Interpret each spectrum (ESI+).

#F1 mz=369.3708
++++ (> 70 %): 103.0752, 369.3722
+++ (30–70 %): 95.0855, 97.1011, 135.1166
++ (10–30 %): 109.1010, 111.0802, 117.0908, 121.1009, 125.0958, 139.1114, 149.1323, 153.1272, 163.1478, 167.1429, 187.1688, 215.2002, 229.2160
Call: Best ion formula, uncertain: C24H49O2+. Eluted at 3473 s.
Peak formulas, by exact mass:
- m/z 369.3722 C24H49O2+ precursor
- m/z 229.2160 C14H29O2+ loss of C10H20
- m/z 215.2002 C13H27O2+ loss of C11H22
- m/z 187.1688 C11H23O2+ loss of C13H26
- m/z 167.1429 C11H19O+
- m/z 163.1478 C12H19+
- m/z 153.1272 C10H17O+
- m/z 149.1323 C11H17+
- m/z 139.1114 C9H15O+
- m/z 135.1166 C10H15+
- m/z 125.0958 C8H13O+
- m/z 121.1009 C9H13+
- m/z 117.0908 C6H13O2+
- m/z 111.0802 C7H11O+
- m/z 109.1010 C8H13+
- m/z 103.0752 C5H11O2+
- m/z 97.1011 C7H13+
- m/z 95.0855 C7H11+

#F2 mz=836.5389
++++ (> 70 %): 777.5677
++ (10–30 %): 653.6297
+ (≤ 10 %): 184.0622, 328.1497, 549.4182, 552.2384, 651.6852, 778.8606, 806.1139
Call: Best ion formula, uncertain: C46H79NO10P+. This scan alone may not settle the call. Eluted at 3479 s.

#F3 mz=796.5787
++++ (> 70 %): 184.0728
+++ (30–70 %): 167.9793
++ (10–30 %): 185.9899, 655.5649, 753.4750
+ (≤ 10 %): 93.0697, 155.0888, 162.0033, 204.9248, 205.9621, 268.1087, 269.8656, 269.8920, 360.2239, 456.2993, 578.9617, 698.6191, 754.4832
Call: Best ion formula, uncertain: C45H83NO8P+. This scan alone may not settle the call. Eluted at 3482 s.
Peak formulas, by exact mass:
- m/z 655.5649 C43H75O4+ loss of C2H8NO4P
- m/z 184.0728 C5H15NO4P+

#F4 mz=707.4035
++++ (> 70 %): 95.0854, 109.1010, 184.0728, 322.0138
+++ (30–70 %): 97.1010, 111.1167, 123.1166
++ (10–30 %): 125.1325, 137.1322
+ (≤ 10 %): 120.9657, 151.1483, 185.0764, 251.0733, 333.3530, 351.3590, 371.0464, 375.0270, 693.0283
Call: Small ions: 137.1322 C10H17+, 125.1325 C9H17+, 123.1166 C9H15+, 111.1167 C8H15+, 109.1010 C8H13+, 97.1010 C7H13+, 95.0854 C7H11+. No formula scored well. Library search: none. Eluted at 3489 s.

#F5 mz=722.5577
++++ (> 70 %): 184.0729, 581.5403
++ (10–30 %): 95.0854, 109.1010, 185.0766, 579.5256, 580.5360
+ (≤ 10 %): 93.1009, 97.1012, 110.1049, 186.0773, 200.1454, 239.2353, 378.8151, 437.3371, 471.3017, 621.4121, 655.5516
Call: Losses from the precursor: C2H8NO4P to 581.5403. Small ions: 109.1010 C8H13+, 97.1012 C7H13+, 95.0854 C7H11+. No formula scored well. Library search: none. Eluted at 3491 s.

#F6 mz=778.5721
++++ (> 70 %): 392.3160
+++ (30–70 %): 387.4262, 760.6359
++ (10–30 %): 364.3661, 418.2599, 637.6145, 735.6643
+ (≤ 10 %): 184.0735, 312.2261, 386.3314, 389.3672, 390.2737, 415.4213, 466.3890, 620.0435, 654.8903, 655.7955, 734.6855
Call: Best ion formula, uncertain: C45H81NO7P+. Eluted at 3495 s.

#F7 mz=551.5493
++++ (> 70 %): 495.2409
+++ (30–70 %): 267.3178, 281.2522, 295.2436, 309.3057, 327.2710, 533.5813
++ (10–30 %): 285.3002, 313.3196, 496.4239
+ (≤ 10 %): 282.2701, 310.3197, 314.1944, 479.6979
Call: Composition C35H71N2O2+; not identified further. This scan alone may not settle the call. Eluted at 3495 s.

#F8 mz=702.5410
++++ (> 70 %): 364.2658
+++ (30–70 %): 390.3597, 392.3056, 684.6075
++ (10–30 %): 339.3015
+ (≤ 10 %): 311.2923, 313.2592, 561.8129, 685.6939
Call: Best ion formula, uncertain: C39H77NO7P+. Eluted at 3499 s.

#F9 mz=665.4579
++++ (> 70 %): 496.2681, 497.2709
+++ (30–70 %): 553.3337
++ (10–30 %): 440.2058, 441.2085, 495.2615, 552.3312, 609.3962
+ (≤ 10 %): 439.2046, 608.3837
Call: Best ion formula, uncertain: C42H64O4P+. What was isolated is the M+2 isotope of that ion. Eluted at 3505 s.

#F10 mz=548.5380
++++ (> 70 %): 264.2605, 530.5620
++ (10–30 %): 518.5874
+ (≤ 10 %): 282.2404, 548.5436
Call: Composition C36H70NO2+; not identified further. This scan alone may not settle the call. Much of the strong signal is not assigned to this ion. Eluted at 3511 s.

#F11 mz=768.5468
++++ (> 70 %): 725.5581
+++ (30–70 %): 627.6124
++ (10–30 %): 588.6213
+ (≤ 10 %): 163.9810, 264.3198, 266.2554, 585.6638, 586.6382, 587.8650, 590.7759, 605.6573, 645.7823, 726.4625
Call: Composition C41H80NNaO8P+; not identified further. This scan alone may not settle the call. Much of the strong signal is not assigned to this ion. Eluted at 3512 s.

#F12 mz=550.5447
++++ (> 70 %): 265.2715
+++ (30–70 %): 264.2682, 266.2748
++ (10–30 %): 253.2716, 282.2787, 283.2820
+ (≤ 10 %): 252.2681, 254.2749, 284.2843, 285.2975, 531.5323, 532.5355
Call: Composition C36H70NO2+; not identified further. What was isolated is the M+2 isotope of that ion. Eluted at 3517 s.

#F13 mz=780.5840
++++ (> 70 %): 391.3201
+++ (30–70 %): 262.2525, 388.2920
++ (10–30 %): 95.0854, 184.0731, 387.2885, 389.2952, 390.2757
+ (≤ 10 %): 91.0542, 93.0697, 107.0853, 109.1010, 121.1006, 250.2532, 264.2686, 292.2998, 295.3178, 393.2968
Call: Best ion formula, uncertain: C45H83NO7P+. This scan alone may not settle the call. Eluted at 3529 s.
Peak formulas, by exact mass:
- m/z 391.3201 C25H43O3+
- m/z 390.2757 C20H41NO4P+
- m/z 387.2885 C25H39O3+
- m/z 292.2998 C20H38N+
- m/z 264.2686 C18H34N+
- m/z 262.2525 C18H32N+
- m/z 250.2532 C17H32N+
- m/z 184.0731 C5H15NO4P+
- m/z 121.1006 C9H13+
- m/z 109.1010 C8H13+
- m/z 107.0853 C8H11+
- m/z 95.0854 C7H11+
- m/z 93.0697 C7H9+
- m/z 91.0542 C7H7+

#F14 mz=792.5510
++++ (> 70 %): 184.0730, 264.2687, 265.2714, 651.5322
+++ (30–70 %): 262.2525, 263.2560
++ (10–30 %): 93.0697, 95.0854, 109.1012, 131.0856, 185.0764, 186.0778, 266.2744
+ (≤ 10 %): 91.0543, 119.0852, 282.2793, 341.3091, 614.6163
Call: Best ion formula, uncertain: C45H79NO8P+. Eluted at 3530 s.

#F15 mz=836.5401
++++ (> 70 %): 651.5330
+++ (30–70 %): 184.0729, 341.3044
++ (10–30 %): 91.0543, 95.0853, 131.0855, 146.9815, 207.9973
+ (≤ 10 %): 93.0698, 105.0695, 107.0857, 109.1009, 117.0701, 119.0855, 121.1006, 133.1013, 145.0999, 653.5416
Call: Tentatively the lipid PS 40:6 (C46H78NO10P, [M+H]+). Eluted at 3537 s.
Peak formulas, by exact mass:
- m/z 341.3044 C21H41O3+
- m/z 184.0729 C5H15NO4P+
- m/z 133.1013 C10H13+
- m/z 131.0855 C10H11+
- m/z 121.1006 C9H13+
- m/z 119.0855 C9H11+
- m/z 117.0701 C9H9+
- m/z 109.1009 C8H13+
- m/z 107.0857 C8H11+
- m/z 105.0695 C8H9+
- m/z 95.0853 C7H11+
- m/z 93.0698 C7H9+
- m/z 91.0543 C7H7+

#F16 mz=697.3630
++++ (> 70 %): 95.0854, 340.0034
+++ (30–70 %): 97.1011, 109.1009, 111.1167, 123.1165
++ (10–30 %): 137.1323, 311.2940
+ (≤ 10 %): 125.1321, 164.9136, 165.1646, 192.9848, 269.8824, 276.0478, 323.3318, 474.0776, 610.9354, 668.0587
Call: Small ions: 137.1323 C10H17+, 125.1321 C9H17+, 123.1165 C9H15+, 111.1167 C8H15+, 109.1009 C8H13+, 97.1011 C7H13+, 95.0854 C7H11+. No formula scored well. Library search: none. Eluted at 3546 s.

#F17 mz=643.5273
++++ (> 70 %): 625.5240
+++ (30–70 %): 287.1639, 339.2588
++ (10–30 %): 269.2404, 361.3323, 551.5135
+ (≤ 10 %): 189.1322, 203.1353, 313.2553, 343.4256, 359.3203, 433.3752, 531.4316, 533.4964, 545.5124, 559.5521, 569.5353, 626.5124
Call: Best ion formula, uncertain: C41H71O5+. Eluted at 3548 s.

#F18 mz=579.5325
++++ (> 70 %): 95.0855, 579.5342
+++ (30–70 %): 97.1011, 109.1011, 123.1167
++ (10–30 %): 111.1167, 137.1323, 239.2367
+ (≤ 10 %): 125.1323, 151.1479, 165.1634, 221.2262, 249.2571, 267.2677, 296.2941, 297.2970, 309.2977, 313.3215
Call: Best ion formula, uncertain: C37H71O4+. Eluted at 3558 s.
Peak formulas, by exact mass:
- m/z 579.5342 C37H71O4+ precursor
- m/z 267.2677 C18H35O+
- m/z 239.2367 C16H31O+
- m/z 221.2262 C16H29+
- m/z 165.1634 C12H21+
- m/z 151.1479 C11H19+
- m/z 137.1323 C10H17+
- m/z 125.1323 C9H17+
- m/z 123.1167 C9H15+
- m/z 111.1167 C8H15+
- m/z 109.1011 C8H13+
- m/z 97.1011 C7H13+
- m/z 95.0855 C7H11+

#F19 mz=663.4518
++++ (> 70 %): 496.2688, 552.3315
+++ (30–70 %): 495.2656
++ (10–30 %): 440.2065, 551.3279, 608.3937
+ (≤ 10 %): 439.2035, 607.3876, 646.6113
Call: Likely Tris(2,4-di-tert-butylphenyl)phosphate, CC(C)(C)c1ccc(OP(=O)(Oc2ccc(C(C)(C)C)cc2C(C)(C)C)Oc2ccc(C(C)(C)C)cc2C(C)(C)C)c(C(C)(C)C)c1 (C42H63O4P, [M+H]+). Eluted at 3564 s.

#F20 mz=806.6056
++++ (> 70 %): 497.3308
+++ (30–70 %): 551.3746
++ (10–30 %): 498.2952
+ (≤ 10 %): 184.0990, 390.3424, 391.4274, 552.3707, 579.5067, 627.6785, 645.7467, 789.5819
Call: Best ion formula, uncertain: C47H85NO7P+. This scan alone may not settle the call. Eluted at 3565 s.

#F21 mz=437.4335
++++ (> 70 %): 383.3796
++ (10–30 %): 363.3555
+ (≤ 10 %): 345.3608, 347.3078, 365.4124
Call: Best ion formula, uncertain: C29H57O2+. Another ion of the same compound would help confirm this. Much of the strong signal is not assigned to this ion. Eluted at 3573 s.

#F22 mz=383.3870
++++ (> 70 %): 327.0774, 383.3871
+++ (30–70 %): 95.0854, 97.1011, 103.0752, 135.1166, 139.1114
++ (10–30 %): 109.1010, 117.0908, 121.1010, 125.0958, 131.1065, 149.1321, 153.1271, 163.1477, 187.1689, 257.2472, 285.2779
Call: Ion C25H51O2+, likely [M+H]+ of C25H50O2; structure open. Eluted at 3575 s.
Peak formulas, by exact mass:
- m/z 383.3871 C25H51O2+ precursor
- m/z 285.2779 C18H37O2+ loss of C7H14
- m/z 257.2472 C16H33O2+ loss of C9H18
- m/z 187.1689 C11H23O2+ loss of C14H28
- m/z 163.1477 C12H19+
- m/z 153.1271 C10H17O+
- m/z 149.1321 C11H17+
- m/z 139.1114 C9H15O+
- m/z 135.1166 C10H15+
- m/z 131.1065 C7H15O2+
- m/z 125.0958 C8H13O+
- m/z 121.1010 C9H13+
- m/z 117.0908 C6H13O2+
- m/z 109.1010 C8H13+
- m/z 103.0752 C5H11O2+
- m/z 97.1011 C7H13+
- m/z 95.0854 C7H11+
Possible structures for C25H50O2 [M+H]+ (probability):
- Methyl tetracosanoate, CCCCCCCCCCCCCCCCCCCCCCCC(=O)OC (38%)
- something else (62%)

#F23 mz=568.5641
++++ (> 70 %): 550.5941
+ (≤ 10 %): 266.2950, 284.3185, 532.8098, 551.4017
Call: Best ion formula, uncertain: C36H74NO3+. Much of the strong signal is not assigned to this ion. Eluted at 3586 s.

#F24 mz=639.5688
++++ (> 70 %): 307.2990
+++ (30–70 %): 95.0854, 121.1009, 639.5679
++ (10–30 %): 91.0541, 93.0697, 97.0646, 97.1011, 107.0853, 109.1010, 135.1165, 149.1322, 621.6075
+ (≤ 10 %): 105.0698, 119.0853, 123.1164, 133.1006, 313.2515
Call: Best ion formula, uncertain: C43H75O3+. Eluted at 3587 s.
Peak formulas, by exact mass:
- m/z 639.5679 C43H75O3+ precursor
- m/z 313.2515 C22H33O+
- m/z 307.2990 C21H39O+
- m/z 149.1322 C11H17+
- m/z 135.1165 C10H15+
- m/z 133.1006 C10H13+
- m/z 123.1164 C9H15+
- m/z 121.1009 C9H13+
- m/z 119.0853 C9H11+
- m/z 109.1010 C8H13+
- m/z 107.0853 C8H11+
- m/z 105.0698 C8H9+
- m/z 97.1011 C7H13+
- m/z 97.0646 C6H9O+
- m/z 95.0854 C7H11+
- m/z 93.0697 C7H9+
- m/z 91.0541 C7H7+

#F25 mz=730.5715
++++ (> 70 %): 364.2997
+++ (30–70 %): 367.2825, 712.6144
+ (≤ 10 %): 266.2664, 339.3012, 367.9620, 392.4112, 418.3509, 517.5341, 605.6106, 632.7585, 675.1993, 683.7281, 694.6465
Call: Best ion formula, uncertain: C41H81NO7P+. Eluted at 3591 s.
Peak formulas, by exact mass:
- m/z 367.2825 C22H39O4+
- m/z 364.2997 C26H38N+

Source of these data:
Sample origin: Mus musculus
Acquired on: LTQ Orbitrap Velos
Method: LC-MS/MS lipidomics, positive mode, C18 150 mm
Strain: C57BL/6J
Treatment: wild-type West Nile virus
Time: 1 days
Material: brain cortex
Extract: MPLEx chloroform/methanol, lipid phase
Dataset: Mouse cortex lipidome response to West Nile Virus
Keywords: omics, lipidomics, WNV
Repository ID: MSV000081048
